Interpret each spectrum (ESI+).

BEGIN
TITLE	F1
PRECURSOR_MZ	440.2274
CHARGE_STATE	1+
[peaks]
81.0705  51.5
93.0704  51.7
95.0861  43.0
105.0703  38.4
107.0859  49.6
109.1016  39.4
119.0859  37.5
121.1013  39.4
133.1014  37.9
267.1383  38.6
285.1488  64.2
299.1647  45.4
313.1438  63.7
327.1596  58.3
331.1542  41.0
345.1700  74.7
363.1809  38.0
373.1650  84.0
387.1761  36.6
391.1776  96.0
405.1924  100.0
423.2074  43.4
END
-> Precursor loses H2O + NH3 to 405.1924. Likely formula C22H30O8 ([M+NH4]+, ion C22H34NO8+). It comes off at 8.1 min.

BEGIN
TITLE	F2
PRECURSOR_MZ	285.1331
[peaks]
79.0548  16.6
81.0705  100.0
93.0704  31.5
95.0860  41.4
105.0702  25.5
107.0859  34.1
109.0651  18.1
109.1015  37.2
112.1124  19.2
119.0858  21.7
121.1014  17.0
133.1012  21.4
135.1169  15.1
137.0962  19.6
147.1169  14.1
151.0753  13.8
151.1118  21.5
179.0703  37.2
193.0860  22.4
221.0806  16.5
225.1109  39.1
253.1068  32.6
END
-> Precursor loses CH4O to 253.1068, C6H8O6 to 109.1015, C6H12O6 to 105.0702. Ion formula probably C14H21O6+. It comes off at 8.1 min.

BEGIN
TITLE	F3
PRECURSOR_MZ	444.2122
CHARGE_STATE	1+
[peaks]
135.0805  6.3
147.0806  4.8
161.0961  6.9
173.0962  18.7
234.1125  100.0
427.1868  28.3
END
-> Precursor loses NH3 to 427.1868. Likely CC(C)(c1ccc(OCC2CNC(=O)O2)cc1)c1ccc(OCC2CNC(=O)O2)cc1 (C23H26N2O6, [M+NH4]+). Likely class: Benzene and substituted derivatives. It comes off at 8.1 min.
Candidates for C23H26N2O6 [M+NH4]+, with the chance of each: CC(C)(c1ccc(OCC2CNC(=O)O2)cc1)c1ccc(OCC2CNC(=O)O2)cc1 (71%) | none of these (29%)

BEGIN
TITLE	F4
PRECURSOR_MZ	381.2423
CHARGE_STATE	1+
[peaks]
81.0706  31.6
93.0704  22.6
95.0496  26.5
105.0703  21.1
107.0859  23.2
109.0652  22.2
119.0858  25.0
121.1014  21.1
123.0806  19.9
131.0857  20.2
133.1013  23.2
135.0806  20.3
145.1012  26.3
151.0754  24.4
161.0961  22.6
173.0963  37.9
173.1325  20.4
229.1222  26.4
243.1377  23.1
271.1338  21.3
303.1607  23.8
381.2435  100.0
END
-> Ion formula probably C25H33O3+. It comes off at 8.1 min.

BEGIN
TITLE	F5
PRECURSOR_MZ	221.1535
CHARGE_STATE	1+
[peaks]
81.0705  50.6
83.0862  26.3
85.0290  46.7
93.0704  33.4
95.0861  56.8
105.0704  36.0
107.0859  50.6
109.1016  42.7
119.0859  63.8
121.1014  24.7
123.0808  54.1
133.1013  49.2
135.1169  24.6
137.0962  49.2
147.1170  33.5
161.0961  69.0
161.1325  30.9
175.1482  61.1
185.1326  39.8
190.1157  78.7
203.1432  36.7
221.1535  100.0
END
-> Precursor loses H2O to 203.1432, 2 H2O to 185.1326, CH2O2 to 175.1482, C2H4O2 to 161.1325. Composition C14H21O2+; not identified further. It comes off at 8.1 min.

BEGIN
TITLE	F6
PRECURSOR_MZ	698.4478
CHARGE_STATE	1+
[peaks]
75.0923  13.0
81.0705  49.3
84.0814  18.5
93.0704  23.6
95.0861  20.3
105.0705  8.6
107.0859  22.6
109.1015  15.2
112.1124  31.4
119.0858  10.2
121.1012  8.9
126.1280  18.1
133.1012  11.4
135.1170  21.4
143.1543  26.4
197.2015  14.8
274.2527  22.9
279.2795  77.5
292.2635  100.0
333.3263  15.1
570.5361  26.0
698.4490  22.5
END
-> Low-mass fragments fit 143.1543 C8H19N2+, 112.1124 C7H14N+, 81.0705 C6H9+. No formula scored well. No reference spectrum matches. It comes off at 8.2 min.

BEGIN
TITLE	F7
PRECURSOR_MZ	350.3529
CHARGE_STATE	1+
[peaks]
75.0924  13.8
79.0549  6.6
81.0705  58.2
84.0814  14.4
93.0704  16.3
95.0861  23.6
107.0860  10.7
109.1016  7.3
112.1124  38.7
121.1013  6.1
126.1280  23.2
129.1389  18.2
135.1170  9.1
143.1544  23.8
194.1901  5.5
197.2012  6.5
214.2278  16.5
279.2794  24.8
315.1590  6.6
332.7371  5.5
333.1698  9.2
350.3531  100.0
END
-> [M+H]+ of C22H43N3; a weak lead is CC(C)=CCCC(C)=CCCC(C)=CCNCCCNCCCCN or something close to it. It comes off at 8.2 min.

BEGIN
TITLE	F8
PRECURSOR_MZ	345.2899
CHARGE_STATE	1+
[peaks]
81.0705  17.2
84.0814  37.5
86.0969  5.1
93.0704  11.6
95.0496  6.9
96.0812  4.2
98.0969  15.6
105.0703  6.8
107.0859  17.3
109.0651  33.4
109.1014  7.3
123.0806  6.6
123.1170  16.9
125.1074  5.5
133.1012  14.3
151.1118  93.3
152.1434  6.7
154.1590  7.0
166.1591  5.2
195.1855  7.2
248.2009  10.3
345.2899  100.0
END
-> Low-mass fragments fit 151.1118 C10H15O+, 109.0651 C7H9O+, 84.0814 C5H10N+. Commonly read as 84.0814 (lysine or pipecolate immonium), though other structures fit. Formula candidates: C22H37N2O+ (score 0.71, explains 92%). The first would be C22H36N2O as [M+H]+. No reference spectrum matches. It comes off at 8.2 min.

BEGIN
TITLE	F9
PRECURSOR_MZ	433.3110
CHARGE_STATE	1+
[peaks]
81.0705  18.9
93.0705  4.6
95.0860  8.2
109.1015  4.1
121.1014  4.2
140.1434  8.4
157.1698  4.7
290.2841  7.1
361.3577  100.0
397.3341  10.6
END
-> Low-mass fragments fit 140.1434 C9H18N+, 95.0860 C7H11+, 81.0705 C6H9+. No formula scored well. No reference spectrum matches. It comes off at 8.2 min.

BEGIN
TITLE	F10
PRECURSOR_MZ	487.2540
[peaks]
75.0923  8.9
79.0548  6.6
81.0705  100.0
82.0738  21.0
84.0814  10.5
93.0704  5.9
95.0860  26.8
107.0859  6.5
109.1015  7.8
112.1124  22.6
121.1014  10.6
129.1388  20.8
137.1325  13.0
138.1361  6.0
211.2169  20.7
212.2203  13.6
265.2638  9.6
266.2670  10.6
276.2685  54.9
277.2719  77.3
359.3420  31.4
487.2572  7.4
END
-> Low-mass fragments fit 112.1124 C7H14N+, 95.0860 C7H11+, 81.0705 C6H9+. No formula scored well. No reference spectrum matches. It comes off at 8.3 min.

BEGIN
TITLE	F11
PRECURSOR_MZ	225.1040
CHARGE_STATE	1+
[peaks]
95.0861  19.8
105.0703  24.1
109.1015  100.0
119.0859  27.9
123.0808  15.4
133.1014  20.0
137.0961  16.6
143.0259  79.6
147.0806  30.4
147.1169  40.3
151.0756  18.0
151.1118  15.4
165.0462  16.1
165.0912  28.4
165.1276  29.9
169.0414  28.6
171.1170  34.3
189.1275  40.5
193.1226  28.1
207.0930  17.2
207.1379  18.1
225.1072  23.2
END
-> Precursor loses H2O to 207.0930, HCl to 189.1275, C4H8 to 169.0414. Likely formula C13H17ClO ([M+H]+, ion C13H18ClO+). It comes off at 8.3 min.

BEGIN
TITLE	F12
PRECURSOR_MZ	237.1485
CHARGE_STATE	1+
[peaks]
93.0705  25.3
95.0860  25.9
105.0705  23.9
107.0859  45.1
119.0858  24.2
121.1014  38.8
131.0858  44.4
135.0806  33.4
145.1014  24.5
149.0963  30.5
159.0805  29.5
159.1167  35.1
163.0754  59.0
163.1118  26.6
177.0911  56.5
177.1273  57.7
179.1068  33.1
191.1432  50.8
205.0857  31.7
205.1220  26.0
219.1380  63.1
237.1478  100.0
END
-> Precursor loses H2O to 219.1380, CH4O to 205.1220, CH2O2 to 191.1432, C2H4O2 to 177.1273. Likely formula C14H20O3 ([M+H]+, ion C14H21O3+). It comes off at 8.3 min.

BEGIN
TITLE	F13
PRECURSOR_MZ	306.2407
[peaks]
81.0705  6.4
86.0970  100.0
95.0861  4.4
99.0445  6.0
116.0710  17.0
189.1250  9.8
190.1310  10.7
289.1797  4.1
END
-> Low-mass fragments fit 116.0710 C5H10NO2+, 86.0970 C5H12N+, 81.0705 C6H9+. Commonly read as 86.0970 (leucine or isoleucine immonium), though other structures fit. No formula scored well. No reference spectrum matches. It comes off at 8.3 min.

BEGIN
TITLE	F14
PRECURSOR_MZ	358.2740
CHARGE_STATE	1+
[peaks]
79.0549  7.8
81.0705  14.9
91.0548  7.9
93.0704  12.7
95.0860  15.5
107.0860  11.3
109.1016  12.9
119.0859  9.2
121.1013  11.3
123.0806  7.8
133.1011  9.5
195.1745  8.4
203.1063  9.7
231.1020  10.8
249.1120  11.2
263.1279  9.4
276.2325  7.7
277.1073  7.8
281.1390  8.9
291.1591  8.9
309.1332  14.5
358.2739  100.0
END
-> Ion formula probably C23H36NO2+. A better scan would help confirm this. It comes off at 8.3 min.

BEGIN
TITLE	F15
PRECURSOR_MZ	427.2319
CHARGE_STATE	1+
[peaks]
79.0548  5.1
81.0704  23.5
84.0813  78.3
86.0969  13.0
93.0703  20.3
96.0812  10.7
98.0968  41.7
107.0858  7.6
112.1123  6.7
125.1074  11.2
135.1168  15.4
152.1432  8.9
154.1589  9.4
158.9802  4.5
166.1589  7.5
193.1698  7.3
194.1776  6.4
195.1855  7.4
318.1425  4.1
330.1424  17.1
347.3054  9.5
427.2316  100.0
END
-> Low-mass fragments fit 98.0968 C6H12N+, 84.0813 C5H10N+, 81.0704 C6H9+. Commonly read as 84.0813 (lysine or pipecolate immonium), though other structures fit. No formula scored well. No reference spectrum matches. It comes off at 8.3 min.

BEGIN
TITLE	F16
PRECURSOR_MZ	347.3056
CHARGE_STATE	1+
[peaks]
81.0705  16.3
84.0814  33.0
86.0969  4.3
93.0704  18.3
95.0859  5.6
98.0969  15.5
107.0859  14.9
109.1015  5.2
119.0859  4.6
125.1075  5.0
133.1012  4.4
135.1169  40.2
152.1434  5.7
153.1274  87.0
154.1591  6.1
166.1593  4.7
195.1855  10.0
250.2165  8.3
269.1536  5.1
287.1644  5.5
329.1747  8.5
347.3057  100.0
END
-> Low-mass fragments fit 153.1274 C10H17O+, 135.1169 C10H15+, 84.0814 C5H10N+. Commonly read as 84.0814 (lysine or pipecolate immonium), though other structures fit. Formula candidates: C22H39N2O+ (score 0.66, explains 80%). The first would be C22H38N2O as [M+H]+. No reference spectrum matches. It comes off at 8.3 min.

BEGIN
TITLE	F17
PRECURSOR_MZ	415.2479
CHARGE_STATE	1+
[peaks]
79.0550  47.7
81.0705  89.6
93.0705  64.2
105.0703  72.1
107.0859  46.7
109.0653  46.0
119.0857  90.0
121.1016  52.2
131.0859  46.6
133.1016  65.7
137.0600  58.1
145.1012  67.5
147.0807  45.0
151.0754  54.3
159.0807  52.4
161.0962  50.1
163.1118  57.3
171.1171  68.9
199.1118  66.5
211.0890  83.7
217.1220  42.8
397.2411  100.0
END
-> Composition C25H35O5+; not identified further. It comes off at 8.4 min.

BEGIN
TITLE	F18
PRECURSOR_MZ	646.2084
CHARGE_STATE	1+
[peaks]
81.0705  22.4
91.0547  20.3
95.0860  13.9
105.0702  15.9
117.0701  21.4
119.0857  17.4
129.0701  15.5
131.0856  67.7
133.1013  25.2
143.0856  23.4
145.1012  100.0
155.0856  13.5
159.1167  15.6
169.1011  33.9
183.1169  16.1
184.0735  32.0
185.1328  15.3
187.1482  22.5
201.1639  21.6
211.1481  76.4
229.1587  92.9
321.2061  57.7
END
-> Low-mass fragments fit 145.1012 C11H13+, 143.0856 C11H11+, 131.0856 C10H11+. No formula scored well. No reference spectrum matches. It comes off at 8.4 min.

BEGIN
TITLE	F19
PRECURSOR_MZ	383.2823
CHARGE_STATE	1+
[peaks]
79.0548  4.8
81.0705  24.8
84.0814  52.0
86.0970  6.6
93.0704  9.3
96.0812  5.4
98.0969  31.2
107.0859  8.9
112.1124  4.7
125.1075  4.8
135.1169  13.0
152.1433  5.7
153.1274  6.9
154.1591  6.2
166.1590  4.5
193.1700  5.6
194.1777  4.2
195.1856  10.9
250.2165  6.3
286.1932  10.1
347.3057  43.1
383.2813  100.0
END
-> Precursor loses HCl to 347.3057. Low-mass fragments fit 98.0969 C6H12N+, 84.0814 C5H10N+, 81.0705 C6H9+. Commonly read as 84.0814 (lysine or pipecolate immonium), though other structures fit. No formula scored well. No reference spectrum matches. It comes off at 8.4 min.

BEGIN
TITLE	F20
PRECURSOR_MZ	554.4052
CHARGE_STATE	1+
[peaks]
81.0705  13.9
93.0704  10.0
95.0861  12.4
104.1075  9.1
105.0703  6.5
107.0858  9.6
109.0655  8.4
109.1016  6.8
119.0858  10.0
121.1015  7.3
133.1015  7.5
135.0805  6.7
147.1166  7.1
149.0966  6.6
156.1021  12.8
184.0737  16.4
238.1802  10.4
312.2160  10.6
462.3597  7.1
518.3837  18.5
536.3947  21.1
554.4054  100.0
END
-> Low-mass fragments fit 156.1021 C8H14NO2+, 95.0861 C7H11+, 81.0705 C6H9+. No formula scored well. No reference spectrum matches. It comes off at 8.4 min.

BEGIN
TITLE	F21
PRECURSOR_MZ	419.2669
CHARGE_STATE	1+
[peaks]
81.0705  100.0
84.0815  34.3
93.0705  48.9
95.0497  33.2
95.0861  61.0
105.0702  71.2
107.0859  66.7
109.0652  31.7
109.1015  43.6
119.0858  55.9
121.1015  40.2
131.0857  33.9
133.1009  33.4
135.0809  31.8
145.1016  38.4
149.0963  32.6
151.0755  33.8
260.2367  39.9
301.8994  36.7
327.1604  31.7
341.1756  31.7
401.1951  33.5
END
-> Likely formula C20H39N2O5P ([M+H]+, ion C20H40N2O5P+). Likely class: Organic phosphoric acids and derivatives. A better scan would help confirm this. It comes off at 8.4 min.
Candidates for C20H39N2O5P [M+H]+, with the chance of each: CCCCCCCC=CC=CCCC=CC(O)C(N)COP(=O)(O)OCCN (in silico) (14%) | none of these (86%)

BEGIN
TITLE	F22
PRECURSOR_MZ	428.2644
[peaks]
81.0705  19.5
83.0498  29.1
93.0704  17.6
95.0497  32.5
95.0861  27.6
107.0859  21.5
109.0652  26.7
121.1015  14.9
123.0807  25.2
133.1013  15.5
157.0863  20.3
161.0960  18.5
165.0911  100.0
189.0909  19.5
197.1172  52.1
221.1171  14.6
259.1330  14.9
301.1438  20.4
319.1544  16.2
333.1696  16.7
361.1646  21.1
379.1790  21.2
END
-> Likely formula C22H37NO7 ([M+H]+, ion C22H38NO7+). It comes off at 8.5 min.

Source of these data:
Source given for the study: environmental samples
Acquired on: Q Exactive
Preparation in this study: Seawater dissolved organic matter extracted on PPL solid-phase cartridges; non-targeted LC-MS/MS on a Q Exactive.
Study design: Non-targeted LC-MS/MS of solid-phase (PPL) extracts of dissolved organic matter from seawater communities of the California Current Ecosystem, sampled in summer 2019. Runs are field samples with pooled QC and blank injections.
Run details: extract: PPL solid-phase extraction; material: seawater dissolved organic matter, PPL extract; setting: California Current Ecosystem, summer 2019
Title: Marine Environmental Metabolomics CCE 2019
